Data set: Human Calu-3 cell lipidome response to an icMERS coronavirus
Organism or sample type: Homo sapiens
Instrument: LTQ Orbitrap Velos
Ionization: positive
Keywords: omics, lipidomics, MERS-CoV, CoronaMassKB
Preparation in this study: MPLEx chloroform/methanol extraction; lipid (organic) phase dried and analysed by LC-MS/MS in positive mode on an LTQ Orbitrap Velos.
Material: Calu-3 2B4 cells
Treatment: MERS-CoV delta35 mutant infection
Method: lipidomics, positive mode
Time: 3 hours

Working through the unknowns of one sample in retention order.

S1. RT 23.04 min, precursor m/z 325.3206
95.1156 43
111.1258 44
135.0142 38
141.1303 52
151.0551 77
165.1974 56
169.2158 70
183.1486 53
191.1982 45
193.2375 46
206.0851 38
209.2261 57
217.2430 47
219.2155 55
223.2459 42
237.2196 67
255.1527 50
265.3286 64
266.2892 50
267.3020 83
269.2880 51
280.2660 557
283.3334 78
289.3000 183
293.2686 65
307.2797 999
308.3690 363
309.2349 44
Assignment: Tentative composition C20H41N2O+. A better scan would help confirm this.

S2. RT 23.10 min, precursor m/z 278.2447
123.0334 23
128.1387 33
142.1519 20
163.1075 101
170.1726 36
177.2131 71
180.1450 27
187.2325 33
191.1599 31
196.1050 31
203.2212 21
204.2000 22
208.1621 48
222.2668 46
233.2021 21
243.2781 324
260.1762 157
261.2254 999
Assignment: Tentative composition C16H33NNaO+. This ion alone may not settle the call. Some main peaks are unassigned, so the spectrum may be mixed.

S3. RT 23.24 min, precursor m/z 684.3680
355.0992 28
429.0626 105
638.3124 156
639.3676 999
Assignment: Likely siloxane background ion. A better scan would help confirm this. (p = 0.93)

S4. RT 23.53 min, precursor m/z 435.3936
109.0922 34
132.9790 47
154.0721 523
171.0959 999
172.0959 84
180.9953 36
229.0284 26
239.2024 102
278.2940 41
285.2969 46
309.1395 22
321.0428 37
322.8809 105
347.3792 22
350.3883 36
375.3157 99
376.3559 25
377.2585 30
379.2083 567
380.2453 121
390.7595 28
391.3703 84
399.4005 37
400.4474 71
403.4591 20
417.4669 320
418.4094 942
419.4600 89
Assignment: Ion formula C27H51N2O2+; adduct and structure open. A better scan would help confirm this. Some main peaks are unassigned, so the spectrum may be mixed.

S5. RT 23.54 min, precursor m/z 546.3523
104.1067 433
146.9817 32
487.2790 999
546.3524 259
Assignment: Likely the lipid LPC 18:0 (C26H54NO7P, [M+Na]+). (p = 0.70).
Assigned peaks: 104.1067: C5H14NO+; 487.2790: C23H45NaO7P+ (loss of C3H9N); 546.3524: precursor

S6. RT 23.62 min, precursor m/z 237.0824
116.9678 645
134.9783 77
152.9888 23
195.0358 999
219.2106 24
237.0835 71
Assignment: Reads as calcium adduct ion (CaC8H21O3S+). (p = 0.93)

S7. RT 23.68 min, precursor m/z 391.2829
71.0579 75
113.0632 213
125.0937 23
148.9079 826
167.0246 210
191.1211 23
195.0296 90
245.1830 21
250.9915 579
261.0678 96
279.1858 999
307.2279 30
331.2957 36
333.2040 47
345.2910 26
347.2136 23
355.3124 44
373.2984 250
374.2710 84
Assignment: Tentative composition C24H39O4+. Some main peaks are unassigned, so the spectrum may be mixed.

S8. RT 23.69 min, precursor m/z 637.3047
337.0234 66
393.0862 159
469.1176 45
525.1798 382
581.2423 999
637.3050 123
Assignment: Tentative formulas, best first: C29H49O15+, score 0.90. The first would be C29H48O15 as [M+H]+. Assuming C29H49O15+: fragment formulas: 581.2423 C25H41O15+, 525.1798 C21H33O15+, 469.1176 C17H25O15+, 393.0862 C11H21O15+, 337.0234 C7H13O15+. Mass differences fit C4H8 to 581.2423.

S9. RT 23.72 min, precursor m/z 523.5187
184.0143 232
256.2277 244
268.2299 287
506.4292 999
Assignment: Tentative composition C33H67N2O2+. A better scan would help confirm this. Some main peaks are unassigned, so the spectrum may be mixed.

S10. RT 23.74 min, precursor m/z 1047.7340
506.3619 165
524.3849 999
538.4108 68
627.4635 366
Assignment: Ion formula C52H109N2O14P2+; adduct and structure open. A better scan would help confirm this. Some main peaks are unassigned, so the spectrum may be mixed.

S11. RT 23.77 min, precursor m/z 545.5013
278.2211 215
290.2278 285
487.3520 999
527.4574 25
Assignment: Tentative composition C33H66N2NaO2+. This ion alone may not settle the call. Some main peaks are unassigned, so the spectrum may be mixed.

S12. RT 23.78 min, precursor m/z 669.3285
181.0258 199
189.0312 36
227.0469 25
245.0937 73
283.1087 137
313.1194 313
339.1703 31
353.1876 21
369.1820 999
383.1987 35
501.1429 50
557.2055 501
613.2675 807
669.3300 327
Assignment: Tentative formulas, best first: C41H46N2NaO5+, score 0.60. The first would be C41H46N2O5 as [M+Na]+. Assuming C41H46N2NaO5+: fragment formulas: 613.2675 C37H38N2NaO5+, 557.2055 C33H30N2NaO5+, 501.1429 C29H22N2NaO5+, 369.1820 C24H26NaO2+, 313.1194 C20H18NaO2+, 283.1087 C19H16NaO+, 245.0937 C16H14NaO+, 181.0258 C10H6NaO2+. Mass differences fit C4H8 to 613.2675.

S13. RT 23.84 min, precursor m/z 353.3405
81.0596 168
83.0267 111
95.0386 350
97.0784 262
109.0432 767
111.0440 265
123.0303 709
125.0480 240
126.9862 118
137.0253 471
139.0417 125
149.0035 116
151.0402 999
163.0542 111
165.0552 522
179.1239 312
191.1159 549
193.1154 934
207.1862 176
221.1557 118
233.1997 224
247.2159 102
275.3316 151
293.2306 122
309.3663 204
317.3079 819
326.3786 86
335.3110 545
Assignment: Ion formula C23H45O2+; adduct and structure open. A better scan would help confirm this. Some main peaks are unassigned, so the spectrum may be mixed.

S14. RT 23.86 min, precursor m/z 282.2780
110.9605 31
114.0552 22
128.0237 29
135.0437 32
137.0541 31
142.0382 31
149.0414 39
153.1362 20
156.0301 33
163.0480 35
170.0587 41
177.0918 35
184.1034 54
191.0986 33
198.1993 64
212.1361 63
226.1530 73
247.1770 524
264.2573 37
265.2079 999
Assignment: Ion formula C18H36NO+; adduct and structure open. A better scan would help confirm this. Some main peaks are unassigned, so the spectrum may be mixed.

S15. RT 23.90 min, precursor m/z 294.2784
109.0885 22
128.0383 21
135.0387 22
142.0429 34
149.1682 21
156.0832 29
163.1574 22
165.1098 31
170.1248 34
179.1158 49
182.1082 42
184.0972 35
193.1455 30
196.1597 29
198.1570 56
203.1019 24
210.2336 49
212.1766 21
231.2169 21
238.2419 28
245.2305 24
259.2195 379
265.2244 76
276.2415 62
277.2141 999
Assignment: Tentative composition C19H36NO+. A better scan would help confirm this. Some main peaks are unassigned, so the spectrum may be mixed.

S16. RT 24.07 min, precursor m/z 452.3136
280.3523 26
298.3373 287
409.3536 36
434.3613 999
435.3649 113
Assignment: Ion formula C22H47NO6P+; adduct and structure open. A better scan would help confirm this. Some main peaks are unassigned, so the spectrum may be mixed.

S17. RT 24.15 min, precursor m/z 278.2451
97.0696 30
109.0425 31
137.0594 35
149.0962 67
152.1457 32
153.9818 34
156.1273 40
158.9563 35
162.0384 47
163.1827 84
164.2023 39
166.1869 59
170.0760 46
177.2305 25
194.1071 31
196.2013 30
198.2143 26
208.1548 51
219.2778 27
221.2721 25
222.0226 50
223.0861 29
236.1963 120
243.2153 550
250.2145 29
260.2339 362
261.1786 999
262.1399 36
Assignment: Tentative composition C16H33NNaO+. This ion alone may not settle the call.

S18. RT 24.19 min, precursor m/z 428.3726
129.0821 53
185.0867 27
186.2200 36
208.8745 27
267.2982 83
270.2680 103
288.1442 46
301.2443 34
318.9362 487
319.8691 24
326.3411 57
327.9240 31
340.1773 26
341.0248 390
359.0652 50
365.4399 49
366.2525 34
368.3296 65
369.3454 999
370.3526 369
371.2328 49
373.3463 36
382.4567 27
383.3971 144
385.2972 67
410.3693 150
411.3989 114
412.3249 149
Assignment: Tentative composition C25H50NO4+. Some main peaks are unassigned, so the spectrum may be mixed.

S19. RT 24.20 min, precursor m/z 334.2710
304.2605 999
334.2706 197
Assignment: Tentative composition C19H37NNaO2+. (p = 0.50).
Assigned peaks: 304.2605: C18H35NNaO+ (loss of CH2O); 334.2706: precursor
